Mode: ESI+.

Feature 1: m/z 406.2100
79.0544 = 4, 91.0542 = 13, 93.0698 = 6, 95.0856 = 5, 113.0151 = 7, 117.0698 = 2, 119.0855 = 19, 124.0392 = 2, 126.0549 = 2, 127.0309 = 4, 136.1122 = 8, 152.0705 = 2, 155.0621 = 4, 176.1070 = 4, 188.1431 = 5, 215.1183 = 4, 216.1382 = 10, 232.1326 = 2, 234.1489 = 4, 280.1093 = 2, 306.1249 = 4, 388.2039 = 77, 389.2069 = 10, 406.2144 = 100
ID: Small ions: 136.1122 C9H14N+, 119.0855 C9H11+, 95.0856 C7H11+, 93.0698 C7H9+, 91.0542 C7H7+. Possible markers: 91.0542 (benzyl or tropylium). tR 146 s.

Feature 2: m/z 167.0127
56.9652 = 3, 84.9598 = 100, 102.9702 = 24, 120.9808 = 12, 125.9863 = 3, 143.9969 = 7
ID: Likely inorganic or metal-containing ion. (p = 0.80). tR 146 s.

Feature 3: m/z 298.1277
59.9614 = 4, 70.0655 = 5 "C4H8N+", 81.0700 = 6 "C6H9+", 87.0441 = 37 "C4H7O2+", 89.0597 = 6 "C4H9O2+", 113.0233 = 27 "C5H5O3+", 128.0467 = 67, 130.0653 = 18 "C9H8N+", 130.0866 = 5 "C6H12NO2+", 136.0613 = 7 "C4H10NO4+", 151.0753 = 10 "C9H11O2+", 167.0698 = 5 "C9H11O3+", 169.0494 = 5 "C8H9O4+", 175.0968 = 5 "C8H15O4+", 179.0337 = 5 "C9H7O4+", 193.0492 = 43 "C10H9O4+", 195.0654 = 5 "C10H11O4+", 203.0337 = 10 "C11H7O4+ (loss of C3H13NO2)", 207.0294 = 6, 211.0610 = 8 "C10H11O5+ (loss of C4H9NO)", 221.0449 = 100 "C11H9O5+ (loss of C3H11NO)", 222.0489 = 7, 232.9274 = 5, 239.0540 = 19 "C11H11O6+ (loss of C3H9N)", 251.0557 = 5, 253.0714 = 53 "C12H13O6+ (loss of C2H7N)", 265.0335 = 6
ID: Ion formula probably C14H20NO6+. (p = 0.82). tR 146 s.

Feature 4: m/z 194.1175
58.0656 = 18 "C3H8N+", 89.0597 = 6, 93.0697 = 1, 107.0491 = 3 "C7H7O+ (loss of C4H9NO)", 121.0648 = 1, 135.0440 = 57 "C8H7O2+ (loss of C3H9N)", 136.0474 = 2, 153.0911 = 4 "C9H13O2+ (loss of C2H3N)", 194.1175 = 100 "C11H16NO2+ (precursor)"
ID: C11H16NO2+; most likely C11H16NO2 as [M]+. No structure assigned. (p = 0.87). tR 147 s.
Possible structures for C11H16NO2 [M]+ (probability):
- (4-carboxyphenyl)methyl-trimethylazanium, C[N+](C)(C)Cc1ccc(C(=O)O)cc1 0.57
- (3-carboxyphenyl)methyl-trimethylazanium, C[N+](C)(C)Cc1cccc(C(=O)O)c1 0.06
- not listed 0.37

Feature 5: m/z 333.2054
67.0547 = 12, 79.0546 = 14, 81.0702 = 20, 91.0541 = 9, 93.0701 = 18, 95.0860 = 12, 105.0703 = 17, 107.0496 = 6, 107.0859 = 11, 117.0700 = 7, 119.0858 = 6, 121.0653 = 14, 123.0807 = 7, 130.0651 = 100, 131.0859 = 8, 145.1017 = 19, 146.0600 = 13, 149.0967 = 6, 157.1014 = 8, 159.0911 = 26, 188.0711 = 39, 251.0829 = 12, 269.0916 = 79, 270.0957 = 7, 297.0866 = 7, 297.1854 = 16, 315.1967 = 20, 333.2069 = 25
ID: Ion formula C20H29O4+; adduct and structure open. Some main peaks are unassigned, so the spectrum may be mixed. tR 149 s.

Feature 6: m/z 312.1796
57.9262 = 13, 73.0287 = 89 "C3H5O2+", 79.0545 = 18 "C6H7+", 81.0700 = 27 "C6H9+", 89.0598 = 75 "C4H9O2+", 91.0545 = 21 "C7H7+", 105.0699 = 66 "C8H9+", 109.0648 = 23 "C7H9O+", 130.1592 = 43, 133.0861 = 23 "C6H13O3+", 156.0760 = 23, 183.0286 = 26 "C8H7O5+", 207.1003 = 23, 209.0777 = 38, 213.0730 = 40, 215.1077 = 17 "C14H15O2+ (loss of C2H11NO3)", 225.0798 = 22, 225.1123 = 23 "C12H17O4+ (loss of C4H9NO)", 227.0894 = 87, 243.0900 = 22, 248.1298 = 17, 248.8996 = 40, 312.1814 = 100 "C16H26NO5+ (precursor)"
ID: Ion formula C16H26NO5+; adduct and structure open. This scan alone may not settle the call. (p = 0.95). tR 151 s.

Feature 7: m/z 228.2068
55.0550 = 2, 56.9653 = 2, 57.0704 = 5 "C4H9+", 67.0546 = 2, 72.0810 = 100 "C4H10N+", 79.0544 = 2, 81.0701 = 4, 84.9597 = 9, 102.9701 = 3, 105.0701 = 2, 111.0446 = 3, 119.0858 = 4, 123.9455 = 2, 128.9505 = 3, 146.9616 = 4, 156.1382 = 60 "C9H18NO+ (loss of C3H8N2)", 157.1429 = 3, 159.0089 = 2, 163.9403 = 13, 168.0655 = 4, 177.0192 = 3, 181.9517 = 4, 183.1492 = 65 "C10H19N2O+ (loss of C2H7N)", 184.1528 = 3
ID: Ion formula probably C12H26N3O+. (p = 0.58). tR 152 s.

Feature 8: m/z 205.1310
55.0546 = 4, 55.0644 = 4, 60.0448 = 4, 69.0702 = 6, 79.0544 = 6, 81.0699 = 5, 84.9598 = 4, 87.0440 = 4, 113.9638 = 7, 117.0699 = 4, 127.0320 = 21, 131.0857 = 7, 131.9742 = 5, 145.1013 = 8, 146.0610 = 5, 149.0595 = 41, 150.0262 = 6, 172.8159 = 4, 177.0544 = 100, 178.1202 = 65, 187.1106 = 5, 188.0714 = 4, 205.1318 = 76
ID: Ion formula probably C10H18N2NaO+. This scan alone may not settle the call. tR 152 s.

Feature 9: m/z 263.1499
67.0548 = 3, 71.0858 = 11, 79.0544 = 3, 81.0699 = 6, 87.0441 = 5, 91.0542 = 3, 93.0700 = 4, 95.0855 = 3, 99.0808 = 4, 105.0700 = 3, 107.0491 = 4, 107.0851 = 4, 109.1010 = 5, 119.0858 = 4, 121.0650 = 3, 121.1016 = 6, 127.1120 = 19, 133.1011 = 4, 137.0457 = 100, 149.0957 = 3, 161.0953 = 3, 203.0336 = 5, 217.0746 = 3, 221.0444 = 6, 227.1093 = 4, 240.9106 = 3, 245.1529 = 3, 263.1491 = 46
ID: Ion formula probably C12H23O6+. This scan alone may not settle the call. tR 153 s.

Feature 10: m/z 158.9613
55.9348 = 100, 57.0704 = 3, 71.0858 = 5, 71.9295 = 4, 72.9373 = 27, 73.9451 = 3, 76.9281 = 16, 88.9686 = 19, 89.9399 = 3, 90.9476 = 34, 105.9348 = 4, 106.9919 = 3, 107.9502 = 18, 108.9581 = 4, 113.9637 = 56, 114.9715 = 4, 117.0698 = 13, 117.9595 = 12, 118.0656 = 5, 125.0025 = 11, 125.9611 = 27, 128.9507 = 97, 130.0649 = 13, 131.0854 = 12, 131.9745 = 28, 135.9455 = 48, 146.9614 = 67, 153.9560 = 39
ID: Likely inorganic or metal-containing ion. (p = 0.80). tR 153 s.

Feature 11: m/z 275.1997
55.0546 = 7 "C4H7+", 67.0545 = 10 "C5H7+", 69.0700 = 7 "C5H9+", 79.0542 = 9 "C6H7+", 81.0701 = 13 "C6H9+", 83.0854 = 6 "C6H11+", 91.0542 = 15 "C7H7+", 93.0700 = 12 "C7H9+", 95.0854 = 13 "C7H11+", 101.0595 = 7 "C5H9O2+", 105.0699 = 29 "C8H9+", 107.0853 = 12 "C8H11+", 109.1011 = 7 "C8H13+", 117.0696 = 5 "C9H9+", 119.0856 = 22 "C9H11+", 121.1010 = 8 "C9H13+", 130.0652 = 44, 131.0855 = 11 "C10H11+", 133.1011 = 32 "C10H13+", 135.1166 = 5 "C10H15+", 145.1012 = 12 "C11H13+", 147.1169 = 26 "C11H15+", 149.0962 = 9 "C10H13O+", 159.1169 = 12 "C12H15+", 163.1118 = 6 "C11H15O+", 215.1431 = 6 "C15H19O+ (loss of C3H8O)", 257.1891 = 11 "C18H25O+ (loss of H2O)", 275.1999 = 100 "C18H27O2+ (precursor)"
ID: Ion formula C18H27O2+; adduct and structure open. Likely class: Fatty Acyls. (p = 1.00). tR 156 s.

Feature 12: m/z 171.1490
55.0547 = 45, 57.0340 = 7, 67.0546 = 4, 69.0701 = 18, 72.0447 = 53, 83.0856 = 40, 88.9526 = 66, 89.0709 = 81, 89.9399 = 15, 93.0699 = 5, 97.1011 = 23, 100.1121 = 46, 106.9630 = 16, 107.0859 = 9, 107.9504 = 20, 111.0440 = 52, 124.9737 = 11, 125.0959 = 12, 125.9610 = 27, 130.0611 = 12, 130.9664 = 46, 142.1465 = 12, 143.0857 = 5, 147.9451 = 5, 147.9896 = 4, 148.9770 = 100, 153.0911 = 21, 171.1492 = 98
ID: C9H19N2O+; most likely C9H18N2O as [M+H]+. No structure assigned. tR 156 s.

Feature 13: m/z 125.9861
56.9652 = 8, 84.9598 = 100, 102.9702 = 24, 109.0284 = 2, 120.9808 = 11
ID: Likely calcium adduct ion: CaC3H4NO2+. (p = 0.65). tR 157 s.

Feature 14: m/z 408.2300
91.0543 = 3, 93.0699 = 3, 109.1013 = 2, 119.0856 = 3, 145.1015 = 2, 153.9994 = 2, 280.1025 = 2, 354.2436 = 6 "C23H32NO2+ (loss of H3ClO)", 390.2196 = 100 "C23H33ClNO2+ (loss of H2O)", 391.2231 = 15, 408.2300 = 12 "C23H35ClNO3+ (precursor)"
ID: Ion formula probably C23H35ClNO3+. (p = 0.64). tR 158 s.
Possible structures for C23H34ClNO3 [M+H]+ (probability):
- Pinnarine, CC1=CCC2CCCC3(CCCC3C(C)C=CC(O)C=C(Cl)CCOC1=O)N2 0.21
- CC1C=CC(O)C=C(Cl)CCOC(=O)C2CCC3CCCC4(CCCC14)N3C2 0.11
- CCCCCC(O)c1ccc(N2CCC(Cl)C2CC=CCCCC(=O)O)cc1 0.09
- not listed 0.59

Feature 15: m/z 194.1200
58.0656 = 16 "C3H8N+", 67.0546 = 2, 79.0544 = 2, 81.0700 = 4 "C6H9+", 89.0597 = 5, 91.0542 = 1, 93.0697 = 2 "C7H9+", 105.0703 = 1, 107.0488 = 3 "C7H7O+ (loss of C4H9NO)", 107.0854 = 1, 133.0858 = 2, 133.1012 = 2, 135.0440 = 52 "C8H7O2+ (loss of C3H9N)", 135.1167 = 1, 136.0475 = 1, 149.1327 = 1, 170.9733 = 1, 194.1175 = 100 "C11H16NO2+ (precursor)"
ID: C11H16NO2+; most likely C11H15NO2 as [M+H]+. No structure assigned. (p = 0.81). tR 158 s.
Possible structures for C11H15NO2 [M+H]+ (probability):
- Butyl 4-aminobenzoate, CCCCOC(=O)c1ccc(N)cc1 0.20
- pentyl pyridine-4-carboxylate, CCCCCOC(=O)c1ccncc1 0.04
- not listed 0.76

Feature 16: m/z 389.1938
67.0544 = 2 "C5H7+", 68.0382 = 1, 71.0492 = 1 "C4H7O+", 79.0544 = 2 "C6H7+", 80.0491 = 1, 81.0699 = 3 "C6H9+", 89.0597 = 7 "C4H9O2+", 91.0541 = 2 "C7H7+", 93.0696 = 3 "C7H9+", 105.0698 = 7 "C8H9+", 107.0487 = 1 "C7H7O+", 107.0854 = 2 "C8H11+", 112.1121 = 2, 119.0854 = 2 "C9H11+", 131.0849 = 2 "C10H11+", 133.0860 = 3 "C6H13O3+", 163.0744 = 1 "C10H11O2+", 265.0267 = 1, 289.1402 = 7 "C15H22NaO4+", 371.1836 = 9 "C20H28NaO5+ (loss of H2O)", 389.1932 = 100 "C20H30NaO6+ (precursor)"
ID: C20H30NaO6+; most likely C20H30O6 as [M+Na]+. No structure assigned. This scan alone may not settle the call. (p = 0.70). tR 159 s.

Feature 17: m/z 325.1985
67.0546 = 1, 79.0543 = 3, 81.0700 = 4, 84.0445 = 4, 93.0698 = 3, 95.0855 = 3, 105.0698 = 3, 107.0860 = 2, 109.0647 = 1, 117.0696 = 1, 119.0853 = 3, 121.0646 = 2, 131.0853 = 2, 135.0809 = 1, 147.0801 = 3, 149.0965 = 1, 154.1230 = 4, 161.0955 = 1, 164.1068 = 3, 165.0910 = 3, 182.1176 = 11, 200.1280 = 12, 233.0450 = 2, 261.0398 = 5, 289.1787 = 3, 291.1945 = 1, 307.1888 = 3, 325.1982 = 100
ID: Losses from the precursor: H2O to 307.1888, 2 H2O to 289.1787. Small ions: 154.1230 C9H16NO+, 131.0853 C10H11+, 119.0853 C9H11+, 117.0696 C9H9+, 107.0860 C8H11+, 105.0698 C8H9+, 95.0855 C7H11+, 93.0698 C7H9+, 84.0445 C4H6NO+, 81.0700 C6H9+, 79.0543 C6H7+, 67.0546 C5H7+. Possible markers: 84.0445 (glutamate or glutamine fragment). tR 160 s.

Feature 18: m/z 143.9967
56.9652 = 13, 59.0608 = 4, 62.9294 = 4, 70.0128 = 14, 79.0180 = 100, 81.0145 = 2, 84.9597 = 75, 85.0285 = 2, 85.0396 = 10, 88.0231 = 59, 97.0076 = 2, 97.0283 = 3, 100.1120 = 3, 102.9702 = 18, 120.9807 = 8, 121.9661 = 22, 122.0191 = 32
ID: Small ions: 79.0180 C5H3O+. tR 161 s.

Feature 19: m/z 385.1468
59.0496 = 17 "C3H7O+", 67.0546 = 10 "C5H7+", 79.0545 = 23 "C6H7+", 81.0700 = 18 "C6H9+", 89.0597 = 43 "C4H9O2+", 93.0700 = 36 "C7H9+", 95.0855 = 20 "C7H11+", 105.0697 = 26 "C8H9+", 107.0492 = 20 "C7H7O+", 107.0852 = 11 "C8H11+", 117.0698 = 19 "C9H9+", 119.0855 = 10 "C9H11+", 121.0648 = 11 "C8H9O+", 123.0804 = 10 "C8H11O+", 129.0694 = 10 "C10H9+", 131.0856 = 10 "C10H11+", 133.0855 = 16 "C6H13O3+", 133.1012 = 10 "C10H13+", 135.0802 = 9 "C9H11O+", 143.0161 = 23, 161.0965 = 11 "C11H13O+", 195.0624 = 42 "C8H12NaO4+", 213.0733 = 60 "C8H14NaO5+", 255.1121 = 9, 265.0883 = 14 "C8H18NaO8+", 281.0986 = 41 "C12H18NaO6+", 299.1092 = 45 "C12H20NaO7+ (loss of C4H6O2)", 385.1461 = 100 "C16H26NaO9+ (precursor)"
ID: C16H26NaO9+; most likely C16H26O9 as [M+Na]+. No structure assigned. This scan alone may not settle the call. (p = 0.82). tR 161 s.
Possible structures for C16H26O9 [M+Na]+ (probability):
- CC(O)CC(=O)OC(C)CC(=O)OC(C)CC(=O)OC(C)CC(=O)O 0.37
- CCC(O)C(=O)OC(CC)C(=O)OC(CC)C(=O)OC(CC)C(=O)O 0.03
- not listed 0.60

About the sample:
Source given for the study: environmental samples
Mass spectrometer: Q Exactive
Preparation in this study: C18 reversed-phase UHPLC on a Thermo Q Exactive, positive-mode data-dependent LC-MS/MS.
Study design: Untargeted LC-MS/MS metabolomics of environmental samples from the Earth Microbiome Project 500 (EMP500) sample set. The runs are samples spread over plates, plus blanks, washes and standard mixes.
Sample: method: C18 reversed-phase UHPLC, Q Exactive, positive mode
Project: EMP 500 Metabolomics
Keywords: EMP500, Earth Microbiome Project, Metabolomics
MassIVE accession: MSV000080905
